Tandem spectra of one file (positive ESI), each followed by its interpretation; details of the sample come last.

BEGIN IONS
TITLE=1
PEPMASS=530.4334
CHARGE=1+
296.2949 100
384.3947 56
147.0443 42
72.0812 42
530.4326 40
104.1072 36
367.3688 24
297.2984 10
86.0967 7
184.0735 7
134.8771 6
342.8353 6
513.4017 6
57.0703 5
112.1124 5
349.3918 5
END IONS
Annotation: By mass alone: 112.1124 C7H14N+, 104.1072 C5H14NO+, 86.0967 C5H12N+, 72.0812 C4H10N+, 57.0703 C4H9+. Possible markers: 104.1072 (choline). Elutes at 369 s.

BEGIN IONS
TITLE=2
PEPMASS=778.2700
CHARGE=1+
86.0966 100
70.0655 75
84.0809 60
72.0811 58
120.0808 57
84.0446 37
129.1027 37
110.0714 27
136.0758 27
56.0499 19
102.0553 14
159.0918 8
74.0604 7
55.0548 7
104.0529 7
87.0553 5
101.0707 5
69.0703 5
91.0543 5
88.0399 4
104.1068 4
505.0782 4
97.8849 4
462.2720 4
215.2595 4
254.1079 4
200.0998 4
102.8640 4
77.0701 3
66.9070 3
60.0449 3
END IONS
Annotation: By mass alone: 159.0918 C10H11N2+, 136.0758 C8H10NO+, 129.1027 C6H13N2O+, 120.0808 C8H10N+, 110.0714 C5H8N3+, 102.0553 C4H8NO2+, 101.0707 C4H9N2O+, 87.0553 C3H7N2O+, 86.0966 C5H12N+, 84.0809 C5H10N+, 84.0446 C4H6NO+, 74.0604 C3H8NO+, 72.0811 C4H10N+, 70.0655 C4H8N+, 69.0703 C5H9+, 56.0499 C3H6N+, 55.0548 C4H7+. Possible markers: 136.0758 (tyrosine immonium), 120.0808 (phenylalanine immonium), 110.0714 (histidine immonium). Elutes at 368 s.

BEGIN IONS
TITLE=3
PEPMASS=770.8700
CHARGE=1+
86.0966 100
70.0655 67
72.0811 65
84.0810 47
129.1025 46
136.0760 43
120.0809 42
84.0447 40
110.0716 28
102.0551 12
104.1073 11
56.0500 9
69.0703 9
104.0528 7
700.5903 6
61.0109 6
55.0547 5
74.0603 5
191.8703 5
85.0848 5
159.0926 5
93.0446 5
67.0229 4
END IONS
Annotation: By mass alone: 136.0760 C8H10NO+, 129.1025 C6H13N2O+, 120.0809 C8H10N+, 110.0716 C5H8N3+, 104.1073 C5H14NO+, 102.0551 C4H8NO2+, 86.0966 C5H12N+, 84.0810 C5H10N+, 84.0447 C4H6NO+, 74.0603 C3H8NO+, 72.0811 C4H10N+, 70.0655 C4H8N+, 69.0703 C5H9+, 56.0500 C3H6N+, 55.0547 C4H7+. Possible markers: 136.0760 (tyrosine immonium), 120.0809 (phenylalanine immonium), 110.0716 (histidine immonium). Elutes at 366 s.

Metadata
Organism or sample type: Mus musculus
Acquired on: Q Exactive
Material: jejunum
Method: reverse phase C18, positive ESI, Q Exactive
Extract: methanol-water (1:1)
Project: ABX 3D Mouse Plates 1-16
Tags: 3DMouse
